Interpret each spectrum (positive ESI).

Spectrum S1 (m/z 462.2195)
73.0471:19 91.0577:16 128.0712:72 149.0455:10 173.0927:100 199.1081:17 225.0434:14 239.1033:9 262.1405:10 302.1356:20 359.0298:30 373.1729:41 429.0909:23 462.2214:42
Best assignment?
Tentatively Ala-gamma-Glu-meso-Dap-Ala, CC(N)C(=O)NC(CCC(=O)NC(CCCC(N)C(=O)O)C(=O)NC(C)C(=O)O)C(=O)O or a related isomer (C18H31N5O9, [M+H]+). tR 51 s. Energy setting: 35.
Chance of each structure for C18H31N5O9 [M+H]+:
  67% Ala-gamma-Glu-meso-Dap-Ala, CC(N)C(=O)NC(CCC(=O)NC(CCCC(N)C(=O)O)C(=O)NC(C)C(=O)O)C(=O)O
  33% something else

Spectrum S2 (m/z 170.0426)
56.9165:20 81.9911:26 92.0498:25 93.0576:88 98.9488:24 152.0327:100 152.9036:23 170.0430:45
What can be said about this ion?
Neutral losses: H2O to 152.0327. Likely glutamic acid, NC(CCC(=O)O)C(=O)O (C5H9NO4, [M+Na]+). tR 44 s. Energy setting: 35.

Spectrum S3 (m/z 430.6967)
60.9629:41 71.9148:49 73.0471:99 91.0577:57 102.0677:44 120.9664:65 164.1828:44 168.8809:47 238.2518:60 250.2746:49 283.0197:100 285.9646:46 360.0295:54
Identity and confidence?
Reads as inorganic or metal-containing ion. This scan alone may not settle the call. The spectrum may be mixed. tR 43 s. Energy setting: 35.

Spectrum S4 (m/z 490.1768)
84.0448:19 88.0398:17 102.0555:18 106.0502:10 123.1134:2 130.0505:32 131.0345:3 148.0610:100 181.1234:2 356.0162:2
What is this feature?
Probably not a sample metabolite as such: magnesium adduct ion, MgC17H30N4O11+. tR 48 s. Energy setting: 35.

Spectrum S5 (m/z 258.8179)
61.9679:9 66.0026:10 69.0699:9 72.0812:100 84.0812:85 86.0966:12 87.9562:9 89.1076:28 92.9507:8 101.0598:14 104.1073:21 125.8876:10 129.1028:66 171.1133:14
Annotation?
Reads as inorganic or metal-containing ion. This scan alone may not settle the call. The spectrum may be mixed. tR 43 s. Energy setting: 35.

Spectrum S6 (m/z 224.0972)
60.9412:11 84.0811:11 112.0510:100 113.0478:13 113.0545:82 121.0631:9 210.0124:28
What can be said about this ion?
The ion is C8H11N6O2+. The selected precursor is its M+1 isotope peak. The spectrum may be mixed. tR 48 s. Energy setting: 35.

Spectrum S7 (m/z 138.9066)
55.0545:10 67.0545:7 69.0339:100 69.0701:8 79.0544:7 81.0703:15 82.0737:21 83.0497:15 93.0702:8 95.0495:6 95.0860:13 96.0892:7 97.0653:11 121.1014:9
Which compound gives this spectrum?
Unassigned. The spectrum may be mixed. tR 43 s. Energy setting: 35.

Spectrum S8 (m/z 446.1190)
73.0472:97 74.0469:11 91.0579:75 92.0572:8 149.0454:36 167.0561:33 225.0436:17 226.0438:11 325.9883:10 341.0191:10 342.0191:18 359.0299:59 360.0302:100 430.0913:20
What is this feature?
Reads as siloxane background ion. tR 50 s. Energy setting: 35.

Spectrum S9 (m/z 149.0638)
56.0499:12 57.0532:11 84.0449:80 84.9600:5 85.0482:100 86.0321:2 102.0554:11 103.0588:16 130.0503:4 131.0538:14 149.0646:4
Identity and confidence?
Neutral losses: H2O to 131.0538, CH2O2 to 103.0588, CH2O2 + H2O to 85.0482. The ion is C5H10NO4+. The selected precursor is its M+1 isotope peak. tR 45 s. Energy setting: 35.

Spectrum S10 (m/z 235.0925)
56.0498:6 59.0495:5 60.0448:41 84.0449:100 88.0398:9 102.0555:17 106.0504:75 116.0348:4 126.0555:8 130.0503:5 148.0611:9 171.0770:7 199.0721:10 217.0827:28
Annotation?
Neutral losses: H2O to 217.0827, C5H7NO3 to 106.0504. Tentatively H-glu-ser-oh, NC(CCC(=O)O)C(=O)NC(CO)C(=O)O or a related isomer (C8H14N2O6, [M+H]+). tR 49 s. Energy setting: 35.
Chance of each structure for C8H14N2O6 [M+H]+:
  70% H-glu-ser-oh, NC(CCC(=O)O)C(=O)NC(CO)C(=O)O
  3% NC(CCC(=O)NC(CO)C(=O)O)C(=O)O
  27% something else

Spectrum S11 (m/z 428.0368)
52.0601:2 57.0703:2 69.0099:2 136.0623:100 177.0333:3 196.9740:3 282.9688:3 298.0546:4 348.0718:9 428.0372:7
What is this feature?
[M+H]+ of C10H15N5O10P2; best candidate, uncertain: Adenosine 5'-diphosphate, Nc1ncnc2c1ncn2C1OC(COP(=O)(O)OP(=O)(O)O)C(O)C1O. Likely class: Purine nucleotides. tR 52 s. Energy setting: 35.
Chance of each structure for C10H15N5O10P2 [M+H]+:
  69% Adenosine 5'-diphosphate, Nc1ncnc2c1ncn2C1OC(COP(=O)(O)OP(=O)(O)O)C(O)C1O
  5% Adenosine 3',5'-diphosphate, Nc1ncnc2c1ncn2C1OC(COP(=O)(O)O)C(OP(=O)(O)O)C1O
  26% something else

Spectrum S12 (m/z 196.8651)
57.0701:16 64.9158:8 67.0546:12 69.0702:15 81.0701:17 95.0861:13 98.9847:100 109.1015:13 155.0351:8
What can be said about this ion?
Unassigned. The spectrum may be mixed. tR 43 s. Energy setting: 35.

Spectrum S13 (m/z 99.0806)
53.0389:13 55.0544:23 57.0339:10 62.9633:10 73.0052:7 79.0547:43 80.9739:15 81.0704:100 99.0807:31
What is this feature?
Neutral losses: H2O to 81.0704. Ion C6H11O+, likely [M+H]+ of C6H10O; structure open. The spectrum may be mixed. tR 48 s. Energy setting: 35.
Chance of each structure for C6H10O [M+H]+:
  21% Cyclohexanone, O=C1CCCCC1
  8% 3-methylcyclopentanone, CC1CCC(=O)C1
  7% 4-hexen-3-one, CC=CC(=O)CC
  64% something else

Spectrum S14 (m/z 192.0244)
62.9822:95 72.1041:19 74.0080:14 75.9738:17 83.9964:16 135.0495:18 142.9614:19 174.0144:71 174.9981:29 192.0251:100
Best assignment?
Neutral losses: NH3 to 174.9981, H2O to 174.0144, C5H7NO3 to 62.9822. tR 44 s. Energy setting: 35.

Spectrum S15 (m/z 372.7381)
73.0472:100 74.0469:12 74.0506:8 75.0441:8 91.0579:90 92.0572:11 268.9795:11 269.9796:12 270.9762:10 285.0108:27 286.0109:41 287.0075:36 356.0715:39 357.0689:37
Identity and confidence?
Reads as inorganic or metal-containing ion. This scan alone may not settle the call. The spectrum may be mixed. tR 42 s. Energy setting: 35.

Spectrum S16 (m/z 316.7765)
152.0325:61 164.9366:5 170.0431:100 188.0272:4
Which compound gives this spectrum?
Reads as inorganic or metal-containing ion. This scan alone may not settle the call. The spectrum may be mixed. tR 43 s. Energy setting: 35.

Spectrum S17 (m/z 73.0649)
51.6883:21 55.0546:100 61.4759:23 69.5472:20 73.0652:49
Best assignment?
Neutral losses: H2O to 55.0546. Ion C4H9O+, likely [M+H]+ of C4H8O; structure open. Likely class: Organooxygen compounds. This scan alone may not settle the call. tR 47 s. Energy setting: 35.
Chance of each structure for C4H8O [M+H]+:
  42% Butanone, CCC(C)=O
  10% 2-methylpropanal, CC(C)C=O
  48% something else

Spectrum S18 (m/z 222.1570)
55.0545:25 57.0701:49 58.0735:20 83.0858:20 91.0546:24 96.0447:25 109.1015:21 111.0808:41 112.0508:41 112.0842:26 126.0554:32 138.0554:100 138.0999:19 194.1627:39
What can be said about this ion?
Neutral losses: CO to 194.1627. The ion is C14H21O2+. The selected precursor is its M+1 isotope peak. tR 48 s. Energy setting: 35.

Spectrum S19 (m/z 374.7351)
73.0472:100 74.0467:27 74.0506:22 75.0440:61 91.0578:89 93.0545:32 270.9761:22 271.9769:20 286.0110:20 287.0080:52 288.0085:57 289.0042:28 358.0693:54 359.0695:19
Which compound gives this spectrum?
Reads as inorganic or metal-containing ion. This scan alone may not settle the call. The spectrum may be mixed. tR 43 s. Energy setting: 35.

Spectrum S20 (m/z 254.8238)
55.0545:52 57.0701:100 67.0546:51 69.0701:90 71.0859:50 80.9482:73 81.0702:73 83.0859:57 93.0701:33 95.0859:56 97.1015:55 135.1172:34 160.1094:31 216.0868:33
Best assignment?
Probably not a sample metabolite as such: salt cluster ion, Cl4Na5+. This scan alone may not settle the call. The spectrum may be mixed. tR 42 s. Energy setting: 35.

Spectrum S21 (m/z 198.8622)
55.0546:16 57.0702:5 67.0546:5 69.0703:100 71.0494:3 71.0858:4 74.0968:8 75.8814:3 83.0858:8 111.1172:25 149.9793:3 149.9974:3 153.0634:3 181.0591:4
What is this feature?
Not annotated. The spectrum may be mixed. tR 43 s. Energy setting: 35.

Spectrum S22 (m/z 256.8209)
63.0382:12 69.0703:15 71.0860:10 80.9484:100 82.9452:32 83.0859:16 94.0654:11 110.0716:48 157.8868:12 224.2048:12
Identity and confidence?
Reads as inorganic or metal-containing ion. This scan alone may not settle the call. The spectrum may be mixed. tR 42 s. Energy setting: 35.

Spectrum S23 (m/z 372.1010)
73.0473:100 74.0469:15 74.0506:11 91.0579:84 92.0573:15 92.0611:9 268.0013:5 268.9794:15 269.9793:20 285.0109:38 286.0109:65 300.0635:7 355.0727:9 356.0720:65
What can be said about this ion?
Reads as metal adduct ion. This scan alone may not settle the call. tR 45 s. Energy setting: 35.

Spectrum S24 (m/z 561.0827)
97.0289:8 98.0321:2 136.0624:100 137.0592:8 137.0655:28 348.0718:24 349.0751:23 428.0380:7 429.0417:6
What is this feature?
[M+H]+ of C15H23N5O14P2: Adenosine 5'-diphosphoribose, Nc1ncnc2c1ncn2C1OC(COP(=O)(O)OP(=O)(O)OCC(O)C(O)C(O)C=O)C(O)C1O, or an isomer much like it. The selected precursor is its M+1 isotope peak. tR 51 s. Energy setting: 35.

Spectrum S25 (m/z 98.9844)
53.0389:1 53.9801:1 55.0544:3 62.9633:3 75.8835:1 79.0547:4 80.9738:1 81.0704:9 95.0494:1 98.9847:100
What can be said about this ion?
Neutral losses: H2O to 80.9738, 2 H2O to 62.9633. Best ion formula, uncertain: H4O4P+. Possibly formed in the source. tR 44 s. Energy setting: 35.

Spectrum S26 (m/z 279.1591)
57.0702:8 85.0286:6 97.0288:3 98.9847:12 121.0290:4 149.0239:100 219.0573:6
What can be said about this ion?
Ion C16H23O4+, likely [M+H]+ of C16H22O4; structure open. tR 48 s. Energy setting: 35.
Chance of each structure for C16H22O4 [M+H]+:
  30% Dibutyl phthalate, CCCCOC(=O)c1ccccc1C(=O)OCCCC
  7% Diisobutyl phthalate, CC(C)COC(=O)c1ccccc1C(=O)OCC(C)C
  63% something else

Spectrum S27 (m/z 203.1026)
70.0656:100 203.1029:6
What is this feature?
Best ion formula, uncertain: C8H15N2O4+. tR 51 s. Energy setting: 35.

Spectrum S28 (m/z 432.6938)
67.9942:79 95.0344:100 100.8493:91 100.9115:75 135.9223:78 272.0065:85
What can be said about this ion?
Reads as inorganic or metal-containing ion. This scan alone may not settle the call. tR 43 s. Energy setting: 35.

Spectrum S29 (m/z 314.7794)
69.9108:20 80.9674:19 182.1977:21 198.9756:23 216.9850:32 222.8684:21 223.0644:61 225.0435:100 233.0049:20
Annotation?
Reads as siloxane background ion. tR 42 s. Energy setting: 35.

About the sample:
Sample origin: Vibrio cholerae
Mass spectrometer: Thermo Fusion Orbitrap
Study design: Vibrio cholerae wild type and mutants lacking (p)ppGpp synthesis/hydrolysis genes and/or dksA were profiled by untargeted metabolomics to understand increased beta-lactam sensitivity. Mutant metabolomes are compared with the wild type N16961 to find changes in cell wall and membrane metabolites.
Strain: N16961 background
Method: rp pos
Material: bacterial cells
Sample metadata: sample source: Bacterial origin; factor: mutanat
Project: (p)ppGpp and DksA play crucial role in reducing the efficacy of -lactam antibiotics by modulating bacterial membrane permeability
